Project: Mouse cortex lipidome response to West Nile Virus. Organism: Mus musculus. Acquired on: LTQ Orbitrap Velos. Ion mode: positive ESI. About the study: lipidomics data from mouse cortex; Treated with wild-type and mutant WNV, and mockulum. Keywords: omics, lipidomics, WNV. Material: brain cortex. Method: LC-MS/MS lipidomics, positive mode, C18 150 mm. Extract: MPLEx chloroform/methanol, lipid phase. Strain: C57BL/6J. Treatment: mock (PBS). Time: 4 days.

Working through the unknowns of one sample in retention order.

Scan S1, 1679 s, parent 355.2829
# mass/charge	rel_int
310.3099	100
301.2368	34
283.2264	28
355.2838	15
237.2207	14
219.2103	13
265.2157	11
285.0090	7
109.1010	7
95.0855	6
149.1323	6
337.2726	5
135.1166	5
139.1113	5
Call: Ion formula C21H39O4+; adduct and structure open.
Peak assignments: 95.0855 = C7H11+; 109.1010 = C8H13+; 135.1166 = C10H15+; 139.1113 = C9H15O+; 149.1323 = C11H17+; 219.2103 = C16H27+; 237.2207 = C16H29O+; 265.2157 = C17H29O2+ (C4H10O2 lost); 283.2264 = C17H31O3+ (C4H8O lost); 301.2368 = C17H33O4+ (C4H6 lost); 337.2726 = C21H37O3+ (H2O lost); 355.2838 = C21H39O4+ precursor
Structure candidates for C21H38O4 [M+H]+, most likely first: 1,6-dioxacyclotricosane-7,23-dione, O=C1CCCCCCCCCCCCCCCC(=O)OCCCCO1: 25%; none of these: 75%

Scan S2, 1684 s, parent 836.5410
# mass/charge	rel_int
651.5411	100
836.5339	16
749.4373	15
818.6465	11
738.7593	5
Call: Ion formula probably C46H79NO10P+.

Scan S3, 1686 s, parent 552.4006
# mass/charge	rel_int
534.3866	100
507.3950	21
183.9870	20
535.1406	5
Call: Ion formula probably C28H59NO7P+.

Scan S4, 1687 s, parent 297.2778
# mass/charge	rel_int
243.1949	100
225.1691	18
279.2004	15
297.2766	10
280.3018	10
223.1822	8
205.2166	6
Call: Ion formula probably C19H37O2+. This scan alone may not settle the call. Much of the strong signal is not assigned to this ion.

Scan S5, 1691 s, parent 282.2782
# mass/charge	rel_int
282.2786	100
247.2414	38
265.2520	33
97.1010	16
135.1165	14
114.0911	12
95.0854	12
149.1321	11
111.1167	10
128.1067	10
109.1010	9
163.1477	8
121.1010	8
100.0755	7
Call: A weak lead: FA 18:1 amide, C18H35NO, [M+H]+.
Peak assignments: 95.0854 = C7H11+; 97.1010 = C7H13+; 100.0755 = C5H10NO+; 109.1010 = C8H13+; 111.1167 = C8H15+; 114.0911 = C6H12NO+; 121.1010 = C9H13+; 128.1067 = C7H14NO+; 135.1165 = C10H15+; 149.1321 = C11H17+; 247.2414 = C18H31+ (H2O + NH3 lost); 265.2520 = C18H33O+ (NH3 lost); 282.2786 = C18H36NO+ precursor

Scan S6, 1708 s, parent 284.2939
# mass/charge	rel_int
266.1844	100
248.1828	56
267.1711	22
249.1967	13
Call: Ion formula probably C18H38NO+. Much of the strong signal is not assigned to this ion.

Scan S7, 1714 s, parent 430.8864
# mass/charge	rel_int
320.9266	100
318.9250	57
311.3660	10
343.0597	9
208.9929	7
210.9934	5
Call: Likely inorganic or metal-containing ion. This scan alone may not settle the call.

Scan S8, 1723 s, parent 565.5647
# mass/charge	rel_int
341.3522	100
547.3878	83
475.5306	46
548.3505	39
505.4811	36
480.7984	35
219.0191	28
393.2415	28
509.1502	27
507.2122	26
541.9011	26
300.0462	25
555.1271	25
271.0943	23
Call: Ion formula probably C36H73N2O2+.

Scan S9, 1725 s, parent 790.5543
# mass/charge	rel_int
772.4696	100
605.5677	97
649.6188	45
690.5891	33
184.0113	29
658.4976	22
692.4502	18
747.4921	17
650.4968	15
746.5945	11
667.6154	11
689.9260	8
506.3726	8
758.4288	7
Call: Ion formula probably C42H81NO10P+. This scan alone may not settle the call.

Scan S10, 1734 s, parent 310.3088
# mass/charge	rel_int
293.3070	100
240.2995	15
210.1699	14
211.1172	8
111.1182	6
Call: Ion formula probably C20H40NO+.
Structure candidates for C20H39NO [M+H]+, most likely first: CC(=CC=NO)CCCC(C)CCCC(C)CCCC(C)C: 12%; 3,7,11,15-tetramethyl-3-nitrosohexadec-1-ene, C=CC(C)(CCCC(C)CCCC(C)CCCC(C)C)N=O: 4%; none of these: 84%

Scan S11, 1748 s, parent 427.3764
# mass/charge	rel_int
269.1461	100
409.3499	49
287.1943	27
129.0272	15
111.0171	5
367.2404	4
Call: Ion formula C26H51O4+; adduct and structure open. This scan alone may not settle the call. Much of the strong signal is not assigned to this ion.

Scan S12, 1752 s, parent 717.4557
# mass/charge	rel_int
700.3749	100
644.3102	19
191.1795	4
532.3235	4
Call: Ion formula probably C42H61N4O6+. This scan alone may not settle the call. Much of the strong signal is not assigned to this ion.

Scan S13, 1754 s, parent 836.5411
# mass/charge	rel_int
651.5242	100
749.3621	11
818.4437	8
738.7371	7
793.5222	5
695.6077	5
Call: Ion formula probably C46H79NO10P+. Class: Glycerophospholipids.

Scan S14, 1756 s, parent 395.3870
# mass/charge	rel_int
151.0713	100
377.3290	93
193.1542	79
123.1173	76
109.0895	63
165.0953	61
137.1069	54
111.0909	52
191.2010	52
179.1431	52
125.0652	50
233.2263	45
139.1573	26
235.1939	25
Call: Ion formula C26H51O2+; adduct and structure open. This scan alone may not settle the call. Much of the strong signal is not assigned to this ion.

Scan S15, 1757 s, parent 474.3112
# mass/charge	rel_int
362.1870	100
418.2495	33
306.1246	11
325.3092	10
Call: Ion formula probably C28H45NO3P+. This scan alone may not settle the call.
Peak assignments: 306.1246 = C16H21NO3P+; 362.1870 = C20H29NO3P+; 418.2495 = C24H37NO3P+ (C4H8 lost)
Structure candidates for C28H44NO3P [M+H]+, most likely first: CC(C)(C)c1ccc(OP(N)(=O)Oc2ccc(C(C)(C)C)cc2C(C)(C)C)c(C(C)(C)C)c1 (in silico): 11%; none of these: 89%
